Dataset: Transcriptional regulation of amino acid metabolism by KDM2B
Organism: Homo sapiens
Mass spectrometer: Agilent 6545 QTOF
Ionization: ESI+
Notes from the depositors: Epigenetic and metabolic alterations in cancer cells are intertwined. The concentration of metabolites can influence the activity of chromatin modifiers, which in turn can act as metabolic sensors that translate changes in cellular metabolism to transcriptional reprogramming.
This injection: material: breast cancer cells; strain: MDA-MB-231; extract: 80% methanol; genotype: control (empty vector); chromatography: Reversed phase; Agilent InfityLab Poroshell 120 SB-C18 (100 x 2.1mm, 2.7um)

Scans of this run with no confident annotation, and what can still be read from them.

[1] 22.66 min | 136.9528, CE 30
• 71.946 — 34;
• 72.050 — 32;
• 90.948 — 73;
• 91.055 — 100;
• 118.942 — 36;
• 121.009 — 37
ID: Likely inorganic or metal-containing ion. A better scan would help confirm this. Confidence 0.78.

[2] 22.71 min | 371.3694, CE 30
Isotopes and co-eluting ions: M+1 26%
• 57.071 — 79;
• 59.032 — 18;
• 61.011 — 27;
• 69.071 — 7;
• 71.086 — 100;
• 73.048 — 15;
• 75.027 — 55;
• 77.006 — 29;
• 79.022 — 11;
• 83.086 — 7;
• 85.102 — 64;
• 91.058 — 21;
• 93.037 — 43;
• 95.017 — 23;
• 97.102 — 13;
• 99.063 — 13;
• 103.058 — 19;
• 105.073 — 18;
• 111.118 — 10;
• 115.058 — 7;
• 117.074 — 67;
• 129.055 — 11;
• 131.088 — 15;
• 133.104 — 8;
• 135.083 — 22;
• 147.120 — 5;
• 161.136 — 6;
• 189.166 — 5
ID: Low-mass fragments fit 129.055 C6H9O3+, 111.118 C8H15+, 97.102 C7H13+, 85.102 C6H13+, 83.086 C6H11+. Formula: undetermined. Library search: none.

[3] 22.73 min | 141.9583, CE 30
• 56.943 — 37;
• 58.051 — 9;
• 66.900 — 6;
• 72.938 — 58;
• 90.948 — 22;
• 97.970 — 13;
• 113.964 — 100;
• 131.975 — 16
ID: Likely inorganic or metal-containing ion. Confidence 0.80.

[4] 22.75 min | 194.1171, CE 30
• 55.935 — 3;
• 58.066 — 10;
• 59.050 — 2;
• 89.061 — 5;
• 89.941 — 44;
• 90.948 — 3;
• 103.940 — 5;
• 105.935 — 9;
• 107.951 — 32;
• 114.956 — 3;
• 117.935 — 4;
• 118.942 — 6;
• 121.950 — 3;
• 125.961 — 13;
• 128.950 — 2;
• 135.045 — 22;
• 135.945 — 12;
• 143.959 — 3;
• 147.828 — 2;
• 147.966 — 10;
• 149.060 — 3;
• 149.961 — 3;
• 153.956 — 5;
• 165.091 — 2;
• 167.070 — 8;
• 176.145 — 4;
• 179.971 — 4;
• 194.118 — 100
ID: Ion formula probably C11H16NO2+. The spectrum may be mixed.

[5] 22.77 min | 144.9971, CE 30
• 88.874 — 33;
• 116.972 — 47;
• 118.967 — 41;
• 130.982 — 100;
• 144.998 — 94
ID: Likely inorganic or metal-containing ion. Confidence 0.80.

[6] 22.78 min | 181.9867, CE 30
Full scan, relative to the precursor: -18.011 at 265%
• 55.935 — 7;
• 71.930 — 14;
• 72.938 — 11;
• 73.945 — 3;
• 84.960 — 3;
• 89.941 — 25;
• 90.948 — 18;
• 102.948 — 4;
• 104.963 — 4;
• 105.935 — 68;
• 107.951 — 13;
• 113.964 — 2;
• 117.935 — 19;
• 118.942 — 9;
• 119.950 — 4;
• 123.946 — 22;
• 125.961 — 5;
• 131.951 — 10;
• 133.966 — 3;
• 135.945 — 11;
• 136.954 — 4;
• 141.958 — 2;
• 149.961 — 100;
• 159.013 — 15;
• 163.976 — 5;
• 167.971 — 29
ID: Likely inorganic or metal-containing ion. Confidence 0.80.

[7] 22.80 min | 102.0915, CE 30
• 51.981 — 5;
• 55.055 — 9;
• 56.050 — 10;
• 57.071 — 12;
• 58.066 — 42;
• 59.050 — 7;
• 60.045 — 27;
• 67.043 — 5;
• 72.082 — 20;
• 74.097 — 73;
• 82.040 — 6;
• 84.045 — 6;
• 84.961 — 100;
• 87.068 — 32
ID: Ion formula probably C5H12NO+. Confidence 0.84.
Peak assignments: 74.097 C4H12N+ (CO lost); 72.082 C4H10N+ (CH2O lost); 60.045 C2H6NO+ (C3H6 lost); 59.050 C3H7O+ (C2H5N lost); 58.066 C3H8N+ (C2H4O lost); 57.071 C4H9+ (CH3NO lost); 56.050 C3H6N+ (C2H6O lost); 55.055 C4H7+ (CH5NO lost)

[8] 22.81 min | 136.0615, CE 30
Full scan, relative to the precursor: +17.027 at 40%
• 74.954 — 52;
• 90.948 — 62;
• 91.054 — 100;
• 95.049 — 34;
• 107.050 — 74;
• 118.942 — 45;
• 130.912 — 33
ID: Ion formula probably C5H6N5+.

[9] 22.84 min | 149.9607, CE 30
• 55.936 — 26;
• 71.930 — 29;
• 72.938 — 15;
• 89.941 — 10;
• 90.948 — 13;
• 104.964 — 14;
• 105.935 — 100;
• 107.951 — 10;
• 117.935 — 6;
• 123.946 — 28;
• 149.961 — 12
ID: Likely inorganic or metal-containing ion. Confidence 0.80.

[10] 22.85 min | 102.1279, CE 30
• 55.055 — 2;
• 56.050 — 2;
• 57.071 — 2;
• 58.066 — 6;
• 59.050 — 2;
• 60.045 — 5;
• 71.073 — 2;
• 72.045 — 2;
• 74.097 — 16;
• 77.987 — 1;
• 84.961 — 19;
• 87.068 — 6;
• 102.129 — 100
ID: Ion formula probably C6H16N+.

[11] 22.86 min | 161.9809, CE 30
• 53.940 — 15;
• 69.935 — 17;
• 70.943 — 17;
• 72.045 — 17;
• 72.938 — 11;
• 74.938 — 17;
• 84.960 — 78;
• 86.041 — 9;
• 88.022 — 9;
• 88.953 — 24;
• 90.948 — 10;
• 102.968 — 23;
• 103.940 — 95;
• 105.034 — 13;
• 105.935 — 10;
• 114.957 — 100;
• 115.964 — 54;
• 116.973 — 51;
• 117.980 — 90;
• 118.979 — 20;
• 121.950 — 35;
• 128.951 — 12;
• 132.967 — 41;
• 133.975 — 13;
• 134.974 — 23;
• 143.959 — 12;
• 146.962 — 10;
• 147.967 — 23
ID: Likely inorganic or metal-containing ion. Confidence 0.80.

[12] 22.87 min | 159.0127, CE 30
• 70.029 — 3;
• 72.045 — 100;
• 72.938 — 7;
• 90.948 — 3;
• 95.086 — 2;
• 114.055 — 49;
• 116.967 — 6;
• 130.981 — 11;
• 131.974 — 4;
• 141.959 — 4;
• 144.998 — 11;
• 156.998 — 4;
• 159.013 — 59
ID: Likely inorganic or metal-containing ion. A better scan would help confirm this. Confidence 0.78.

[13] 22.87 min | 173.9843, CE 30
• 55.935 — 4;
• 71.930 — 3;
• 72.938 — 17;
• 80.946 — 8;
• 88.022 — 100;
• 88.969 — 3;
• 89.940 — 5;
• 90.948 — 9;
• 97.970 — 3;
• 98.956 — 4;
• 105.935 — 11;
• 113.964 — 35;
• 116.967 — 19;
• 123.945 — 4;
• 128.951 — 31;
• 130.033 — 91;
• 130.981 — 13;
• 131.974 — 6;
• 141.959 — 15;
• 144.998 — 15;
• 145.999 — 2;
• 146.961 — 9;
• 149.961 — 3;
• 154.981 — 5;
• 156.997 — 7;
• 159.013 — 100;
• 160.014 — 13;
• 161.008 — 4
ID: Likely inorganic or metal-containing ion. Confidence 0.80.

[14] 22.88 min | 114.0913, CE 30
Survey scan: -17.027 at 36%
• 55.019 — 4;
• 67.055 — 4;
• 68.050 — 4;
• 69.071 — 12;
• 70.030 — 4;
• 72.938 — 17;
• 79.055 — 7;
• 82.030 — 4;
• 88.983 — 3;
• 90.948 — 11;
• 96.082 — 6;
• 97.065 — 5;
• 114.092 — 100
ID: Composition C6H12NO+; not identified further. Confidence 1.00.
Peak assignments: 114.092 precursor; 97.065 C6H9O+ (NH3 lost); 96.082 C6H10N+ (H2O lost); 79.055 C6H7+ (H2O + NH3 lost); 70.030 C3H4NO+ (C3H8 lost); 69.071 C5H9+ (CH3NO lost); 68.050 C4H6N+ (C2H6O lost); 67.055 C5H7+ (CH5NO lost); 55.019 C3H3O+ (C3H9N lost)

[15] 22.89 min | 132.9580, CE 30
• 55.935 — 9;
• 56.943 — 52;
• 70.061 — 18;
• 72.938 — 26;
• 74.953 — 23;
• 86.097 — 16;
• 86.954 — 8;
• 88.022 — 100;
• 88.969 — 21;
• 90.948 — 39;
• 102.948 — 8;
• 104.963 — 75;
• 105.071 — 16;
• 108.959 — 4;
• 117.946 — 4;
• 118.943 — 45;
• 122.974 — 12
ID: Likely inorganic or metal-containing ion. Confidence 0.80. The spectrum may be mixed.

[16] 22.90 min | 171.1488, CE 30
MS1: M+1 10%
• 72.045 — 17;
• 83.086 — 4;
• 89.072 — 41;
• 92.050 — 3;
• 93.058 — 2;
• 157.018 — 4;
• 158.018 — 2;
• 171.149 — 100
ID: Tentatively 3-Cyclohexyl-1,1-dimethylurea, CN(C)C(=O)NC1CCCCC1 (C9H18N2O, [M+H]+). Confidence 0.65.
Peak assignments: 171.149 precursor; 92.050 C6H6N+ (C3H13NO lost); 89.072 C3H9N2O+ (C6H10 lost); 83.086 C6H11+ (C3H8N2O lost); 72.045 C3H6NO+ (C6H13N lost)
Possible structures for C9H18N2O [M+H]+ (probability): 3-Cyclohexyl-1,1-dimethylurea, CN(C)C(=O)NC1CCCCC1, p=0.65; not listed, p=0.35

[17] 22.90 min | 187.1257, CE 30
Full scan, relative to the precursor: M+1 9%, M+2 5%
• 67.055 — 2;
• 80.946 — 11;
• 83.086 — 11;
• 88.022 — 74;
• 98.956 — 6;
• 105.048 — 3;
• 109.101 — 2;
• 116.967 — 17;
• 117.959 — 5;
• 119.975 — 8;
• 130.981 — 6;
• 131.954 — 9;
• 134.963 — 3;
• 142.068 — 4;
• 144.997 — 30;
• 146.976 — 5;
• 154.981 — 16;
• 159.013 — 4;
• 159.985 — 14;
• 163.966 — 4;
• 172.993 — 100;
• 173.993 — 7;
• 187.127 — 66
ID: C9H19N2S+; most likely C9H18N2S as [M+H]+. No structure assigned. Much of the strong signal is not assigned to this ion.

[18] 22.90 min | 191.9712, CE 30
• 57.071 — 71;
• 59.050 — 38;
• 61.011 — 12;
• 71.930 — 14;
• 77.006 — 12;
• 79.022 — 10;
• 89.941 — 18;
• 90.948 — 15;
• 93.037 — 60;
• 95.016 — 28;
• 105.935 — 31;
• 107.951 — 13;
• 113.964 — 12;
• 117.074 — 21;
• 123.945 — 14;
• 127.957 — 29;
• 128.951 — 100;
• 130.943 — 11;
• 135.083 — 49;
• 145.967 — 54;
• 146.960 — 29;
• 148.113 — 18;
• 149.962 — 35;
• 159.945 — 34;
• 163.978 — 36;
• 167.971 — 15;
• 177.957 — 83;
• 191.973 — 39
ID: Likely inorganic or metal-containing ion. Confidence 0.80.

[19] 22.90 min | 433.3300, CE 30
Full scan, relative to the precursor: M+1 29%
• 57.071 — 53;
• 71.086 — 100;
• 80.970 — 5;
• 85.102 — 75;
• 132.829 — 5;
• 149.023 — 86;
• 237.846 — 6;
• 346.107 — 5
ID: C27H45O4+; most likely C27H44O4 as [M+H]+. No structure assigned. Likely class: Benzene and substituted derivatives. Confidence 0.92.
Peak assignments: 149.023 C8H5O3+; 85.102 C6H13+; 71.086 C5H11+; 57.071 C4H9+
Possible structures for C27H44O4 [M+H]+ (probability): CC(C)CCCCCCCOC(=O)c1ccccc1C(=O)OCCCCCCC(C)C, p=0.14; 2-O-decyl 1-O-nonyl benzene-1,2-dicarboxylate, CCCCCCCCCCOC(=O)c1ccccc1C(=O)OCCCCCCCCC, p=0.09; not listed, p=0.77
